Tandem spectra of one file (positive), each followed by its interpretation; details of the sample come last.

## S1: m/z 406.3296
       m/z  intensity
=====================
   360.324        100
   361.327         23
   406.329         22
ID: Tentative composition C23H45NNaO3+. A better scan would help confirm this. RT 6.4 min.
Possible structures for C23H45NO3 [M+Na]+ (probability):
Serinolamide A, CCCCCCCCCCCCCC=CCCC(=O)N(C)C(CO)COC, p=0.21
11-(dodecanoylamino)undecanoic acid, CCCCCCCCCCCC(=O)NCCCCCCCCCCC(=O)O, p=0.03
other, p=0.76
Annotated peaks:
360.324: C22H43NNaO+ (loss of CH2O2)
406.329: precursor

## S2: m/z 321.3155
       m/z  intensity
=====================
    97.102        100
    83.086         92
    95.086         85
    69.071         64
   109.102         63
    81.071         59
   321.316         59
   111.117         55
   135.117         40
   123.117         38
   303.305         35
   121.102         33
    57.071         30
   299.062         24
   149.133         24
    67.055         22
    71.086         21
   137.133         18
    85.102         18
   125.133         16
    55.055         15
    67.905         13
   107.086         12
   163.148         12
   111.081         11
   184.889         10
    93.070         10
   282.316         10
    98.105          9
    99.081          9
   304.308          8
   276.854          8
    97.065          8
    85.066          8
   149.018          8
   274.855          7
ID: Likely formula C22H42O2 ([M+H-H2O]+, ion C22H41O+). Class: Fatty Acyls. RT 6.4 min.
Annotated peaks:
55.055: C4H7+
57.071: C4H9+
67.055: C5H7+
69.071: C5H9+
71.086: C5H11+
81.071: C6H9+
83.086: C6H11+
85.066: C5H9O+
85.102: C6H13+
93.070: C7H9+
95.086: C7H11+
97.065: C6H9O+
97.102: C7H13+
99.081: C6H11O+
107.086: C8H11+
109.102: C8H13+
111.081: C7H11O+
111.117: C8H15+
121.102: C9H13+
123.117: C9H15+
125.133: C9H17+
135.117: C10H15+
137.133: C10H17+
149.133: C11H17+
163.148: C12H19+
303.305: C22H39+ (loss of H2O)
321.316: precursor

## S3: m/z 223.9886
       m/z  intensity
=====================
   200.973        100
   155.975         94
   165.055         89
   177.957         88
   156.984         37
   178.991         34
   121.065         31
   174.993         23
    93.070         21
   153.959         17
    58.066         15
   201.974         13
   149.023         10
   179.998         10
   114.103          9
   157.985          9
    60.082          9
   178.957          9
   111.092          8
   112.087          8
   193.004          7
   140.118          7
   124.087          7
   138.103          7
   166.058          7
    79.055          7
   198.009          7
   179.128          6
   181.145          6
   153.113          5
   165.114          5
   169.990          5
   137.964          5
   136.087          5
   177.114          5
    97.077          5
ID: Likely inorganic or metal-containing ion. A better scan would help confirm this. RT 6.5 min.

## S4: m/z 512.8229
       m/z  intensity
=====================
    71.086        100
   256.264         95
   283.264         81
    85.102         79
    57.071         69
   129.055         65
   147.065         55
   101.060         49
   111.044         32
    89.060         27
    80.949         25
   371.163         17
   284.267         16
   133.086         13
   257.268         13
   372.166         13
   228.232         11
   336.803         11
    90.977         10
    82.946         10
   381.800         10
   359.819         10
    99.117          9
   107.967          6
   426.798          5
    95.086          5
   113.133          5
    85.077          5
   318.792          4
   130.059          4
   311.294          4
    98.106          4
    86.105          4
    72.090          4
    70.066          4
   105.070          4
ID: Small ions: 101.060 C5H9O2+, 99.117 C7H15+, 95.086 C7H11+, 89.060 C4H9O2+, 85.102 C6H13+, 71.086 C5H11+, 57.071 C4H9+. Commonly read as 89.060 (polyethylene glycol unit), though other structures fit. Formula: undetermined. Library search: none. RT 6.4 min.

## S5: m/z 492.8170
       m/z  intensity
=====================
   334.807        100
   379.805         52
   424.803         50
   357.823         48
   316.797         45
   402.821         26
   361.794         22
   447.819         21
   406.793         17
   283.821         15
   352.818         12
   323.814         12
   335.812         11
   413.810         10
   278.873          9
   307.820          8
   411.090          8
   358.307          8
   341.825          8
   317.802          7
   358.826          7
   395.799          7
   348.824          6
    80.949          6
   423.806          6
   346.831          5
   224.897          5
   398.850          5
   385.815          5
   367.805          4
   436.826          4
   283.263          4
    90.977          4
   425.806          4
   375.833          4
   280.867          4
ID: Likely inorganic or metal-containing ion. RT 6.4 min.

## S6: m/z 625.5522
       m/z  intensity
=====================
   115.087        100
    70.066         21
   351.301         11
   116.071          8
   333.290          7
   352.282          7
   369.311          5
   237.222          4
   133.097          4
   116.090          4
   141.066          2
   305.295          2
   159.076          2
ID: [M+H]+ of C37H72N2O5; a weak lead is CCCCCCCCCCCCCCCC(=O)OC(CCCCCCCCCCCCC)CC(=O)NC(CCCN)C(=O)O or something close to it. Class: Carboxylic acids and derivatives. RT 6.4 min.
Possible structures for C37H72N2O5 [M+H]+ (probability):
CCCCCCCCCCCCCCCC(=O)OC(CCCCCCCCCCCCC)CC(=O)NC(CCCN)C(=O)O, p=0.42
CCCCCCCCCCCCCCCC(=O)OC(CCCCCCCC)CCCCCCC(=O)NC(CCCN)C(=O)O, p=0.04
other, p=0.54
Annotated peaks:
70.066: C4H8N+
115.087: C5H11N2O+
116.071: C5H10NO2+
237.222: C16H29O+
333.290: C21H37N2O+
351.301: C21H39N2O2+
369.311: C21H41N2O3+

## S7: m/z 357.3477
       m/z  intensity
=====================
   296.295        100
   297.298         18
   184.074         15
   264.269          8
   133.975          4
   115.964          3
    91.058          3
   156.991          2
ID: Tentative composition C21H45N2O2+. RT 6.5 min.
Possible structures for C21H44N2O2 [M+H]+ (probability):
3-(hexadecanoylamino)-N,N-dimethylpropan-1-amine oxide, CCCCCCCCCCCCCCCC(=O)NCCC[N+](C)(C)[O-], p=0.43
other, p=0.57
Annotated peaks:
264.269: C18H34N+ (loss of C3H11NO2)
296.295: C19H38NO+ (loss of C2H7NO)

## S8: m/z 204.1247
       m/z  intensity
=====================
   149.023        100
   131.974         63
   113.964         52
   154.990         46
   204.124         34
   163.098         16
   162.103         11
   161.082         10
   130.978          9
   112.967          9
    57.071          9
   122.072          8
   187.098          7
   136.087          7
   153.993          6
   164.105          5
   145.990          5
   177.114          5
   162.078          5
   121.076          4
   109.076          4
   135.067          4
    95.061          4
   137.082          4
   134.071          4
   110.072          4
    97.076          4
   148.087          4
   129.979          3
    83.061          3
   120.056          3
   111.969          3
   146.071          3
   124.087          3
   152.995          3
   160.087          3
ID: Tentative composition C10H14N5+. This spectrum alone may not be enough to confirm it. Some main peaks are unassigned, so the spectrum may be mixed. RT 6.6 min.

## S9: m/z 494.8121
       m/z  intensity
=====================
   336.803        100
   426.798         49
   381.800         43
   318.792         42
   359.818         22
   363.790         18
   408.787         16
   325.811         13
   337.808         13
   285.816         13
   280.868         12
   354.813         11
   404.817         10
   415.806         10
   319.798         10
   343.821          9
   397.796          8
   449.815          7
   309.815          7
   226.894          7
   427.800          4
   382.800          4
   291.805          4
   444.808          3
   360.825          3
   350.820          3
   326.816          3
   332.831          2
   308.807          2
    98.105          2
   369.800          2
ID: Likely inorganic or metal-containing ion. RT 6.6 min.

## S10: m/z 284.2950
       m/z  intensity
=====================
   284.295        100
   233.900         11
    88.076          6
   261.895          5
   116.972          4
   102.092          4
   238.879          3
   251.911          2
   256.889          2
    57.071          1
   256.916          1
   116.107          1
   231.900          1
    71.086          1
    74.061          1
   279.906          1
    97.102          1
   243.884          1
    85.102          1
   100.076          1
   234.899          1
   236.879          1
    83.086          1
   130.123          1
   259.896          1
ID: Composition C18H38NO+; not identified further. Possibly formed in the source. RT 6.5 min.

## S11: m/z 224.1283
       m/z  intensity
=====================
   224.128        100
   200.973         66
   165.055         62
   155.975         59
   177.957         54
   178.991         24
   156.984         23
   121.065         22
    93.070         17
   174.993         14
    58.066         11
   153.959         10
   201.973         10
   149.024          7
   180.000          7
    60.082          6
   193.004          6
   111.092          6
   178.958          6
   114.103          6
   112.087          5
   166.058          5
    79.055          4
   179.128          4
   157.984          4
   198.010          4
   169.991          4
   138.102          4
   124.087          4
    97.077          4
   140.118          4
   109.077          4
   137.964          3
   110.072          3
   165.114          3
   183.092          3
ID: Tentative composition C12H18NO3+. Some main peaks are unassigned, so the spectrum may be mixed. RT 6.4 min.

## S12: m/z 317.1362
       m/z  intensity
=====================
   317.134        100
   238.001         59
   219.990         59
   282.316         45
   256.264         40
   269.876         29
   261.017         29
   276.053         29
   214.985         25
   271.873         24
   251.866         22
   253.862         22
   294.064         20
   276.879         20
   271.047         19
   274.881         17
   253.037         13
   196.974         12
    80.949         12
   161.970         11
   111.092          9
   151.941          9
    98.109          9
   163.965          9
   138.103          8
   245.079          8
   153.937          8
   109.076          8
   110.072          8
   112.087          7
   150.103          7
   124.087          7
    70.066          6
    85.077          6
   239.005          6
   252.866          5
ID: Small ions: 150.103 C8H12N3+, 138.103 C7H12N3+, 124.087 C6H10N3+, 111.092 C6H11N2+, 110.072 C5H8N3+, 109.076 C6H9N2+, 85.077 C4H9N2+, 70.066 C4H8N+. Formula: undetermined. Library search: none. RT 6.5 min.

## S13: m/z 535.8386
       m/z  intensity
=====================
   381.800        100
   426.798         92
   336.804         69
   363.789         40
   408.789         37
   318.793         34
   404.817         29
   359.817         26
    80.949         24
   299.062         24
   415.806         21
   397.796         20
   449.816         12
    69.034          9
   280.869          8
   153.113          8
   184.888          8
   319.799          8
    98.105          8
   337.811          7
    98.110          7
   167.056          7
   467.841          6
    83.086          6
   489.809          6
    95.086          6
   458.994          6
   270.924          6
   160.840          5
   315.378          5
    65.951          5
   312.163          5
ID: Likely inorganic or metal-containing ion. RT 6.4 min.

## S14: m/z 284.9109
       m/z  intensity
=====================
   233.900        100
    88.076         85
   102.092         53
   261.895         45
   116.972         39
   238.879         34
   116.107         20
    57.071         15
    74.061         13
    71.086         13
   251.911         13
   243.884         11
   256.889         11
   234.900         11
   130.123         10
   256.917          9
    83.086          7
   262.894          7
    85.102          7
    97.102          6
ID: Likely inorganic or metal-containing ion. A better scan would help confirm this. RT 6.5 min.

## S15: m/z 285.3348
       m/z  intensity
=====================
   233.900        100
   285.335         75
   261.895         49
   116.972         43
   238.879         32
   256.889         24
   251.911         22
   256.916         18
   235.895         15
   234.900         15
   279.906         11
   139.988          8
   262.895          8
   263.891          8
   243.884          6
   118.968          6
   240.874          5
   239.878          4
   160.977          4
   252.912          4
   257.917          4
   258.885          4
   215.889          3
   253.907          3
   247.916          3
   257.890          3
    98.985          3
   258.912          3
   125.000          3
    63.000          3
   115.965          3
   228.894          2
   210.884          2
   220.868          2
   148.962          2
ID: Likely inorganic or metal-containing ion. RT 6.4 min.

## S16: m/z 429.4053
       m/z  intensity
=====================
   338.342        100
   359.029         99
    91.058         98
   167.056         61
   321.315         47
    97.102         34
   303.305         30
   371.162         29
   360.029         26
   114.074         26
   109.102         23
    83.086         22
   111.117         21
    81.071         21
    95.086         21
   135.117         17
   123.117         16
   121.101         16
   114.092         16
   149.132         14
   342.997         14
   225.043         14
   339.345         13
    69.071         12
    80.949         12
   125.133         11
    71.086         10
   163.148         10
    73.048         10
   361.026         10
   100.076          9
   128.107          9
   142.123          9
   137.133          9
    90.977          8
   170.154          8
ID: Mass differences fit C3H9NO2 to 338.342. Small ions: 163.148 C12H19+, 149.132 C11H17+, 137.133 C10H17+, 135.117 C10H15+, 125.133 C9H17+, 123.117 C9H15+, 121.101 C9H13+, 111.117 C8H15+, 109.102 C8H13+, 100.076 C5H10NO+, 97.102 C7H13+, 95.086 C7H11+, 83.086 C6H11+, 81.071 C6H9+, 71.086 C5H11+, 69.071 C5H9+. Formula: undetermined. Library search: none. RT 6.5 min.

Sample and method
Source: Mus musculus
MS platform: Q Exactive Plus
Study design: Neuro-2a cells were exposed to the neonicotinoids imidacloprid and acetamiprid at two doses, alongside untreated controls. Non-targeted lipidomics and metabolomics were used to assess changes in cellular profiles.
Treatment: acetamiprid
Material: cells
Strain: Neuro-2a
Study: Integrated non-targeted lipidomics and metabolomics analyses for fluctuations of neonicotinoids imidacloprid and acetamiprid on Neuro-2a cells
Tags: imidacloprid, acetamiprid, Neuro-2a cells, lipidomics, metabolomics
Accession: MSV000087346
